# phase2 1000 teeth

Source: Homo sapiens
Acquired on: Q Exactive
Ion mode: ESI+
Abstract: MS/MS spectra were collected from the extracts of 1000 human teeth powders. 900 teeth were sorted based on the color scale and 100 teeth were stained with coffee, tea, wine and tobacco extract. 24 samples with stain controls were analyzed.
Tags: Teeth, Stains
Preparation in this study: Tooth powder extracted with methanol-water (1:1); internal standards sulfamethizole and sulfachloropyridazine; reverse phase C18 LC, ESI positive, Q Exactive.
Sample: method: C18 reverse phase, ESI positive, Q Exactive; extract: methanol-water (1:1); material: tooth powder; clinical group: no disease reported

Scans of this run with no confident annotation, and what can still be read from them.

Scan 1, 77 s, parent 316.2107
strong (>30%): 216.123 [C10H18NO4+] 316.211 [precursor]
medium (5-30%): 159.065 [C7H11O4+] 176.091 [C7H14NO4+]
weak (<5%): 85.065 [C5H9O+] 99.044 [C5H7O2+] 102.091 [C5H12NO+] 115.039 [C5H7O3+] 123.116 [C9H15+]
Result: [M+H]+ of C16H29NO5; best candidate, uncertain: COC(=O)CCC(=O)OCCN1C(C)(C)CC(O)CC1(C)C.
Structure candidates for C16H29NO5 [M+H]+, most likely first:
- COC(=O)CCC(=O)OCCN1C(C)(C)CC(O)CC1(C)C, p=66%
- C=C(CC(=O)OC)OOCCN1C(C)(C)CC(O)CC1(C)C, p=6%
- COC(=O)CCC(=O)OCCN1C(C)(C)CCC(O)C1(C)C, p=3%
- not listed, p=25%

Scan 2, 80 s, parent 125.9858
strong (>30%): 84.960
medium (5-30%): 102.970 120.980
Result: Reads as calcium adduct ion (CaC3H4NO2+).

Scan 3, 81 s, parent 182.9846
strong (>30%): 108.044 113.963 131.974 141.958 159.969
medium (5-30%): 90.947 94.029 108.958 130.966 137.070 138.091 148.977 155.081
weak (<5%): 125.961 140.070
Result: Reads as iron adduct ion (FeC5H7N2O2+).

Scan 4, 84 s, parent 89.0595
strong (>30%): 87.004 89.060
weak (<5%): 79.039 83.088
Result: Tentative composition C4H9O2+. This scan alone may not settle the call.

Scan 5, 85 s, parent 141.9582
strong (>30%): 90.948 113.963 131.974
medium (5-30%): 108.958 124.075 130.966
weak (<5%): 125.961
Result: Reads as iron adduct ion (FeC3H4NO2+).

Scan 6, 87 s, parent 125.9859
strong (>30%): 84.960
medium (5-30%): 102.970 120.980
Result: Reads as calcium adduct ion (CaC3H4NO2+).

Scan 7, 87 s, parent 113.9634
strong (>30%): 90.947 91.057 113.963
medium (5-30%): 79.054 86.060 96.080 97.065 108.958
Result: Formula: undetermined. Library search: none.

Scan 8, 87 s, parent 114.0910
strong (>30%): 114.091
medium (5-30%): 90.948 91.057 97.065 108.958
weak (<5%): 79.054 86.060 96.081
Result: Composition C6H12NO+; not identified further.

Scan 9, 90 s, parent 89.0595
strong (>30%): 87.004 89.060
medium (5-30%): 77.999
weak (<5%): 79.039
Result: Tentative composition C4H9O2+. This scan alone may not settle the call.

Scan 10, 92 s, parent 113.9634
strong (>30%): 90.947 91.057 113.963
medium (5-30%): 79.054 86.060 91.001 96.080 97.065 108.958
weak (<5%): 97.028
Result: Formula: undetermined. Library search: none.

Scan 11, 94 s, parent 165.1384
strong (>30%): 165.138 [precursor]
medium (5-30%): 82.065 [C5H8N+] 120.080 [C8H10N+] 137.107 [C8H13N2+]
weak (<5%): 79.054 [C6H7+] 80.049 [C5H6N+] 94.028 94.065 [C6H8N+] 95.060 [C5H7N2+] 96.080 [C6H10N+] 98.060 106.065 [C7H8N+] 108.081 [C7H10N+] 109.076 [C6H9N2+] 110.060 119.060 122.083 122.096 [C8H12N+] 123.055 123.091 [C7H11N2+] 124.075 134.059 134.096 [C9H12N+] 136.099 136.112 [C9H14N+] 137.060 137.070 138.091 141.978 147.091 148.075 148.112 [C10H14N+]
Result: Likely formula C10H16N2 ([M+H]+, ion C10H17N2+).

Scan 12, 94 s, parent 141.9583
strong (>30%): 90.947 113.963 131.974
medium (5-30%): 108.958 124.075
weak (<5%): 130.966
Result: Reads as iron adduct ion (FeC3H4NO2+).

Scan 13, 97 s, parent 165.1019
strong (>30%): 165.102 [precursor]
medium (5-30%): 120.080 [C8H10N+] 137.107 [C8H13N2+] 148.112
weak (<5%): 80.049 [C5H6N+] 82.065 [C5H8N+] 94.065 [C6H8N+] 95.060 [C5H7N2+] 96.081 [C6H10N+] 106.065 [C7H8N+] 109.076 [C6H9N2+] 110.060 [C6H8NO+] 122.096 [C8H12N+] 123.055 [C6H7N2O+] 123.091 [C7H11N2+] 124.075 [C7H10NO+] 131.085 134.060 [C8H8NO+] 137.070 [C7H9N2O+] 138.091 [C8H12NO+] 147.091 [C9H11N2+] 148.075 [C9H10NO+] 150.078 [C8H10N2O+•]
Result: Composition C9H13N2O+; not identified further.

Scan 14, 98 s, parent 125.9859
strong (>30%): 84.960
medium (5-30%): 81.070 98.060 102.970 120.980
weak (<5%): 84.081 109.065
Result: Reads as calcium adduct ion (CaC3H4NO2+).

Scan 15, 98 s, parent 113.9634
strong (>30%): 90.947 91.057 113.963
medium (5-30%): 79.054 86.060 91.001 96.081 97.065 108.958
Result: Formula: undetermined. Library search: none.

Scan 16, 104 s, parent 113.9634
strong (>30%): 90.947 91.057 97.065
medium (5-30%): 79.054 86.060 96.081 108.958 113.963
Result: Formula: undetermined. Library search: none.
